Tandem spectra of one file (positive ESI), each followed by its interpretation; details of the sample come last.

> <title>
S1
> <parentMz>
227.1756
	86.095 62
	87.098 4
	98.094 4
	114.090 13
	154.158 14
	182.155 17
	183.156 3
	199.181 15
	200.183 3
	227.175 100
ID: Ion C12H23N2O2+, likely [M+H]+ of C12H22N2O2; structure open. Class: Carboxylic acids and derivatives. A better scan would help confirm this. (p = 0.91). tR 2.8 min.
Chance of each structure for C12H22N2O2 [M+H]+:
Cyclo(L-leucyl-leucyl), CC(C)CC1NC(=O)C(CC(C)C)NC1=O (0.30)
Cyclo-(Leu-Ile), CCC(C)C1N=C(O)C(CC(C)C)N=C1O (0.09)
cyclo(L-isoleucyl-isoleucyl), CCC(C)C1NC(=O)C(C(C)CC)NC1=O (0.05)
none of these (0.56)
Annotated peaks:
m/z 86.095 C5H12N+ loss of C7H11NO2
m/z 114.090 C6H12NO+ loss of C6H11NO
m/z 154.158 C10H20N+ loss of C2H3NO2
m/z 227.175 precursor

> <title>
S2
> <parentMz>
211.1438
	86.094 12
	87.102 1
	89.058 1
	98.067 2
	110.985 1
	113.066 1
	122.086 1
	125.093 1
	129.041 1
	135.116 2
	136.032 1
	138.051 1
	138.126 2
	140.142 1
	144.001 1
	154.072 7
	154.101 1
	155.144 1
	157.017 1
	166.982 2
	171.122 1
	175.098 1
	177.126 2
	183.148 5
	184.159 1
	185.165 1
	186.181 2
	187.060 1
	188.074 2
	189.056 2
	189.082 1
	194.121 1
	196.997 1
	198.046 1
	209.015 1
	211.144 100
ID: Ion C11H19N2O2+, likely [M+H]+ of C11H18N2O2; structure open. tR 3.1 min.

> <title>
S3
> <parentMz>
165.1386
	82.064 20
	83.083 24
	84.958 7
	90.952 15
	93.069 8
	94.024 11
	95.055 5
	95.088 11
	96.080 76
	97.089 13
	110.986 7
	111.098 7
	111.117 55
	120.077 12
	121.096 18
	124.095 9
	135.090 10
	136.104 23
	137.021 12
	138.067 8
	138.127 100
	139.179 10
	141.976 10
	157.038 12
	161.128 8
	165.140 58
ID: Mass differences fit HCN to 138.127. Small ions: 138.127 C9H16N+, 96.080 C6H10N+, 93.069 C7H9+. tR 3.3 min.

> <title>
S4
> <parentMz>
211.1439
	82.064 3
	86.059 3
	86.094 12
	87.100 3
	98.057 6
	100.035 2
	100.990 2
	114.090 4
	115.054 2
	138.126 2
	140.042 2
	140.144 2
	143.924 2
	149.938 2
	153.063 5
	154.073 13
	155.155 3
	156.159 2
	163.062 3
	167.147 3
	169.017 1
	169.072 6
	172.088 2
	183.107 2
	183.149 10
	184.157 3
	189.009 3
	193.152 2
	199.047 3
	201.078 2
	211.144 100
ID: [M+H]+ of C11H18N2O2; a weak lead is Cyclo(proline-leucine), CC(C)CC1NC(=O)C2CCCN2C1=O or something close to it. tR 3.3 min.

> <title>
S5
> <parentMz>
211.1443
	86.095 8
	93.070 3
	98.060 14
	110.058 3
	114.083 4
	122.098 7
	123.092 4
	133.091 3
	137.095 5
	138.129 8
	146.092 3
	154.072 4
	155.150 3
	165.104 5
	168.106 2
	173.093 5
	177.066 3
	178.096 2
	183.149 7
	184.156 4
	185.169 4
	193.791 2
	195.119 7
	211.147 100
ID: Mass differences fit CO to 183.149. Small ions: 123.092 C7H11N2+, 98.060 C5H8NO+, 93.070 C7H9+. tR 3.0 min.

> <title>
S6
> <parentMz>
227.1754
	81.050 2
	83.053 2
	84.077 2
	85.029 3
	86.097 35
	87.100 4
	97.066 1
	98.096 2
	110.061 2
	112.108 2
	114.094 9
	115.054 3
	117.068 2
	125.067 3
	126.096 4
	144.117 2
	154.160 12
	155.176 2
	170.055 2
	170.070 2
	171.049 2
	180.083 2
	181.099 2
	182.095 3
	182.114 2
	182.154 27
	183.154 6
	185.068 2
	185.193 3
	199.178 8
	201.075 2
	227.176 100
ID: Ion C12H23N2O2+, likely [M+H]+ of C12H22N2O2; structure open. Class: Carboxylic acids and derivatives. A better scan would help confirm this. (p = 0.71). tR 2.9 min.
Chance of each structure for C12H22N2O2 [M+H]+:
Cyclo(L-leucyl-leucyl), CC(C)CC1NC(=O)C(CC(C)C)NC1=O (0.40)
Cyclo-(Leu-Ile), CCC(C)C1N=C(O)C(CC(C)C)N=C1O (0.09)
cyclo(L-isoleucyl-isoleucyl), CCC(C)C1NC(=O)C(C(C)CC)NC1=O (0.05)
none of these (0.46)
Annotated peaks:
m/z 86.097 C5H12N+ loss of C7H11NO2
m/z 98.096 C6H12N+ loss of C6H11NO2
m/z 115.054 C9H7+ loss of C3H16N2O2
m/z 117.068 C9H9+ loss of C3H14N2O2
m/z 182.154 C11H20NO+ loss of CH3NO
m/z 227.176 precursor

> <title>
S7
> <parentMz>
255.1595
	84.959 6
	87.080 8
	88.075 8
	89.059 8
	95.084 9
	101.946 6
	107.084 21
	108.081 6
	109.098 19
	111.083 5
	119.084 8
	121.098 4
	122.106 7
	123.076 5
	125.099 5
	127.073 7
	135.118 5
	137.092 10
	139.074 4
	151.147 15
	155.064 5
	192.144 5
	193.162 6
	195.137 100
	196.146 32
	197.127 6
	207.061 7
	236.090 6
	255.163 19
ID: Tentative composition C14H23O4+. (p = 0.83). tR 3.4 min.
Chance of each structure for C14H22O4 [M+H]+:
CCC1(C)CC(OC(C)=O)C=C(C)C1C(=O)OC (0.14)
COC(=O)C1CC2(C)CC(C)C1CC2OC(C)=O (0.11)
none of these (0.75)
Annotated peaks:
m/z 87.080 C5H11O+ loss of C9H12O3
m/z 95.084 C7H11+ loss of C7H12O4
m/z 107.084 C8H11+ loss of C6H12O4
m/z 119.084 C9H11+ loss of C5H12O4
m/z 139.074 C8H11O2+ loss of C6H12O2
m/z 151.147 C11H19+ loss of C3H4O4
m/z 195.137 C12H19O2+ loss of C2H4O2

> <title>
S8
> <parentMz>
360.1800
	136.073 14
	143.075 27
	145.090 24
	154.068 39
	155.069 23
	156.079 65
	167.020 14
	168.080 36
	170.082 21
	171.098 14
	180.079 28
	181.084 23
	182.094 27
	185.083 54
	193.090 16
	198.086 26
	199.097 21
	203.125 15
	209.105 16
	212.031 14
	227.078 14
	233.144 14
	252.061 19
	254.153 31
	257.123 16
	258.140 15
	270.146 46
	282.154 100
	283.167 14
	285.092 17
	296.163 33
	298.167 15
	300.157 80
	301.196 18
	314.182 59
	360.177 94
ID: Ion C20H26NO5+, likely [M+H]+ of C20H25NO5; structure open. A better scan would help confirm this. (p = 0.80). tR 3.2 min.
Annotated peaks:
m/z 155.069 C8H11O3+
m/z 156.079 C11H10N+
m/z 167.020 C7H5NO4+•
m/z 168.080 C12H10N+ loss of C8H16O5
m/z 180.079 C13H10N+ loss of C7H16O5
m/z 181.084 C10H13O3+ loss of C10H13NO2
m/z 182.094 C13H12N+ loss of C7H14O5
m/z 185.083 C12H11NO+•
m/z 199.097 C10H15O4+ loss of C10H11NO
m/z 203.125 C10H19O4+ loss of C10H7NO
m/z 227.078 C10H13NO5+•
m/z 254.153 C17H20NO+ loss of C3H6O4
m/z 257.123 C12H19NO5+•
m/z 270.146 C17H20NO2+ loss of C3H6O3
m/z 283.167 C19H23O2+ loss of CH3NO3
m/z 296.163 C19H22NO2+ loss of CH2O2 + H2O
m/z 300.157 C18H22NO3+ loss of C2H4O2
m/z 360.177 precursor

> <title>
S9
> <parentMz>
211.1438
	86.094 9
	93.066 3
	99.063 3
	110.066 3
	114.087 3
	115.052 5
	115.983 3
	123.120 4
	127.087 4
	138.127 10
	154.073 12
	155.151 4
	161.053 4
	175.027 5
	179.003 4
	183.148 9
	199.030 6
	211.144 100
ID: [M+H]+ of C11H18N2O2; a weak lead is Cyclo(proline-leucine), CC(C)CC1NC(=O)C2CCCN2C1=O or something close to it. tR 3.2 min.

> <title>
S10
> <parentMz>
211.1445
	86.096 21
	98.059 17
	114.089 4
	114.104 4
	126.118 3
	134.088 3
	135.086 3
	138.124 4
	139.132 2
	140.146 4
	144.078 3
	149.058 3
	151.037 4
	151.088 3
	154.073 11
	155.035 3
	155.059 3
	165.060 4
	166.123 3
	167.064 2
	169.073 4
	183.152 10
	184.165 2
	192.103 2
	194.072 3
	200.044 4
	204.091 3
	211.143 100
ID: [M+H]+ of C11H18N2O2; a weak lead is Cyclo(proline-leucine), CC(C)CC1NC(=O)C2CCCN2C1=O or something close to it. tR 3.3 min.

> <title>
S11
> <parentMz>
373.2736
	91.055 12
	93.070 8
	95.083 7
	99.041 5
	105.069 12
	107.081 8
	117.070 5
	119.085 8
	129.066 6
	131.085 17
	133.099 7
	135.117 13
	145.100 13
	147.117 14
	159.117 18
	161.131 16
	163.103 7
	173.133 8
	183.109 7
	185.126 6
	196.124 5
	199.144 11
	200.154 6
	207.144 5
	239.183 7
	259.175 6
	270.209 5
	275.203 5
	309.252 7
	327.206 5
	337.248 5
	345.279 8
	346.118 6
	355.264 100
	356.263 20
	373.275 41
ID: The ion is C24H37O3+. A better scan would help confirm this. tR 3.4 min.

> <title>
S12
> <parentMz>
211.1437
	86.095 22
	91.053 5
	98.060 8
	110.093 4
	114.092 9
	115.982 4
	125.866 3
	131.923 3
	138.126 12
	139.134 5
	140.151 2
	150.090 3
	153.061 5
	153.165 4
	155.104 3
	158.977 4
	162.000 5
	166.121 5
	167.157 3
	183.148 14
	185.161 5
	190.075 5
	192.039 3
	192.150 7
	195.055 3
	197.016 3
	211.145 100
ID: Mass differences fit CO to 183.148, CH3NO to 166.121. Small ions: 86.095 C5H12N+. Formula candidates: C11H19N2O2+ 0.32. tR 3.5 min.

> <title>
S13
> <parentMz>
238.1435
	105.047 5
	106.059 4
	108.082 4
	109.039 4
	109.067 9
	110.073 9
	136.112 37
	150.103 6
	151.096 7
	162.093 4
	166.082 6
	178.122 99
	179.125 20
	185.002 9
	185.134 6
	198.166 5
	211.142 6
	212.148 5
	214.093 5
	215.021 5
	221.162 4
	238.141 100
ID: Ion C13H20NO3+, likely [M+H]+ of C13H19NO3; structure open. (p = 0.82). tR 3.4 min.
Annotated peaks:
m/z 136.112 C9H14N+ loss of C4H6O3
m/z 178.122 C11H16NO+ loss of C2H4O2
m/z 238.141 precursor

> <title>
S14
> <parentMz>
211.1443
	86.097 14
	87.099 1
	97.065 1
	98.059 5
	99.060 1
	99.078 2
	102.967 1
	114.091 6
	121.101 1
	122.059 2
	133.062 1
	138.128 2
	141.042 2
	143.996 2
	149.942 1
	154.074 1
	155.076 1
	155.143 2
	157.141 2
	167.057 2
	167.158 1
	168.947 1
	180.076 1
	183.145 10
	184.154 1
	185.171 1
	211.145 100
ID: Small ions: 155.143 C10H19O+, 138.128 C9H16N+, 121.101 C9H13+, 97.065 C6H9O+, 86.097 C5H12N+. tR 3.1 min.

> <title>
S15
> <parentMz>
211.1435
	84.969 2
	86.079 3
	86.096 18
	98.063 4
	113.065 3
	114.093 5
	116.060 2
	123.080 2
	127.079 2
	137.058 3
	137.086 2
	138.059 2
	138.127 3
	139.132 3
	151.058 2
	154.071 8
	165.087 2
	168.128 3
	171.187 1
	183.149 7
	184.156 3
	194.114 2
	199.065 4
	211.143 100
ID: [M+H]+ of C11H18N2O2; a weak lead is Cyclo(proline-leucine), CC(C)CC1NC(=O)C2CCCN2C1=O or something close to it. tR 3.2 min.

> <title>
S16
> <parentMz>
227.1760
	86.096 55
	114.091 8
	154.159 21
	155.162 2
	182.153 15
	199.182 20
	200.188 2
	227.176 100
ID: [M+H]+ of C12H22N2O2; a weak lead is Cyclo(L-leucyl-leucyl), CC(C)CC1NC(=O)C(CC(C)C)NC1=O or something close to it. Class: Carboxylic acids and derivatives. (p = 0.51). tR 2.8 min.
Chance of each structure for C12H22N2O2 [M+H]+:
Cyclo(L-leucyl-leucyl), CC(C)CC1NC(=O)C(CC(C)C)NC1=O (0.51)
Cyclo-(Leu-Ile), CCC(C)C1N=C(O)C(CC(C)C)N=C1O (0.04)
none of these (0.45)
Annotated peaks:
m/z 86.096 C5H12N+ loss of C7H11NO2
m/z 114.091 C6H12NO+ loss of C6H11NO
m/z 154.159 C10H20N+ loss of C2H3NO2
m/z 182.153 C11H20NO+ loss of CH3NO
m/z 227.176 precursor

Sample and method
Study organism: Homo sapiens
Mass spectrometer: maXis
Strain: Bifidobacterium breve EX336960VC19
Extract: SPE, 100% methanol elution
Setting: anaerobic
Medium: reinforced clostridial medium
Material: culture supernatant
Method: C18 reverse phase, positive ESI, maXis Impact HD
Data set: HMP cultures full set
Accession: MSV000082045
